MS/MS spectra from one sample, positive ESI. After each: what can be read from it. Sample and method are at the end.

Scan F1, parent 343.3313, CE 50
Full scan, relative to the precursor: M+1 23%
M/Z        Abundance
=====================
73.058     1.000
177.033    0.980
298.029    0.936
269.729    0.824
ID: Best ion formula, uncertain: C20H43N2O2+. Some main peaks are unassigned, so the spectrum may be mixed. Elutes at 0.6 min.

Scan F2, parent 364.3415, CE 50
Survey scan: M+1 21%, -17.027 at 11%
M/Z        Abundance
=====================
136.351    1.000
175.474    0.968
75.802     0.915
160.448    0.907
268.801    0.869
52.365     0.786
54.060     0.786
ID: Ion formula C20H46NO4+; adduct and structure open. A better scan would help confirm this. Some main peaks are unassigned, so the spectrum may be mixed. Elutes at 0.6 min.

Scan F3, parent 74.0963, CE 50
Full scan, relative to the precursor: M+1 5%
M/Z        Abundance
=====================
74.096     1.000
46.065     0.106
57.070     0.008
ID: Ion formula C4H12N+; adduct and structure open. Likely class: Organonitrogen compounds. May be an in-source fragment. (p = 1.00). Elutes at 0.6 min.
Annotated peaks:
  46.065: C2H8N+
  57.070: C4H9+
  74.096: C4H12N+ (precursor)

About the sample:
Species: Homo sapiens (uninfected)
Acquired on: Thermo Orbitrap Exploris 240
Health: uninfected
Time: 12 h
Treatment: vehicle (DMSO)
Material: red blood cells
Sample: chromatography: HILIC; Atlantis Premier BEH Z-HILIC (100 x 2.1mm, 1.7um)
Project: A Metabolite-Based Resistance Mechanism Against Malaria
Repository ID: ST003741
